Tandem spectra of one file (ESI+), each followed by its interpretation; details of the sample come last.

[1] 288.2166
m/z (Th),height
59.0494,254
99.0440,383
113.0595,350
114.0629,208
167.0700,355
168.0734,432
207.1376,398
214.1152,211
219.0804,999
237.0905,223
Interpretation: Ion formula probably C15H30NO4+. A better scan would help confirm this. Much of the strong signal is not assigned to this ion. tR 2.9 min.

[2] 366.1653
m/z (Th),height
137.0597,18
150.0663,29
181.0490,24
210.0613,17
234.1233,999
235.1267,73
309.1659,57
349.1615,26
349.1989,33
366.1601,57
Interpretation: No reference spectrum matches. Tentative formulas, best first: C17H24N3O6+, score 0.68. Top candidate: [M+H]+ of C17H23N3O6. Neutral losses: C5H8O4 to 234.1233. tR 2.9 min.

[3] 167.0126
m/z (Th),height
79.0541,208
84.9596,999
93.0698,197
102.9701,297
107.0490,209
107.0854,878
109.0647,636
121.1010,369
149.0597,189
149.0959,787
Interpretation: Reads as inorganic or metal-containing ion. A better scan would help confirm this. Estimated probability 0.78. tR 2.9 min.

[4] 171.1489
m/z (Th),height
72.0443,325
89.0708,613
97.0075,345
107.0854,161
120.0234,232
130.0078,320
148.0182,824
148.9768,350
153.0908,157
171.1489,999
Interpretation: The ion is C9H19N2O+. A better scan would help confirm this. tR 2.9 min.

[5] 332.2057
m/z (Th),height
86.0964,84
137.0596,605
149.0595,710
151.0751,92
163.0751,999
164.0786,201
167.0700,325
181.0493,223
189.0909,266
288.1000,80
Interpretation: Ion formula probably C16H30NO6+. A better scan would help confirm this. Estimated probability 0.71. tR 2.9 min.
Annotated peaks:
181.0493 = C9H9O4+
167.0700 = C9H11O3+
163.0751 = C10H11O2+
151.0751 = C9H11O2+
149.0595 = C9H9O2+
137.0596 = C8H9O2+

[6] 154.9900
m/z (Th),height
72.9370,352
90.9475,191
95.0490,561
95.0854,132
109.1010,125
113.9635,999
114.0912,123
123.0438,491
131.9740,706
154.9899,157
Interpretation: Reads as iron adduct ion (FeC4H7N2O+). Estimated probability 0.89. tR 2.9 min.

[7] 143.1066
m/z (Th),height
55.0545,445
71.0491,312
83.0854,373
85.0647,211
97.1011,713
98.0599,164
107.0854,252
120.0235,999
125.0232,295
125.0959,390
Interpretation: Ion C8H15O2+, likely [M+H]+ of C8H14O2; structure open. Estimated probability 0.76. tR 3.0 min.
Possible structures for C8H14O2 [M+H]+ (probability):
CCCC1CCCC(=O)O1 0.06
gamma-Octanolactone, CCCCC1CCC(=O)O1 0.04
other 0.90
Annotated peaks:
125.0959 = C8H13O+
107.0854 = C8H11+
97.1011 = C7H13+
85.0647 = C5H9O+
83.0854 = C6H11+
71.0491 = C4H7O+
55.0545 = C4H7+

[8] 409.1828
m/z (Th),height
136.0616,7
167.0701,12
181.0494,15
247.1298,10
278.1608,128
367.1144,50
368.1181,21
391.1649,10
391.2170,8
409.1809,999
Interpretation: Ion formula probably C19H30NaO8+. tR 3.0 min.

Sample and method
Source given for the study: built environment
Mass spectrometer: Q Exactive
Study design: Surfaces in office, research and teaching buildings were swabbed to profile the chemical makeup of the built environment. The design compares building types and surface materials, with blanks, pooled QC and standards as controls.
Extract: 50% ethanol
Method: C18 positive ESI Q Exactive Plus
Data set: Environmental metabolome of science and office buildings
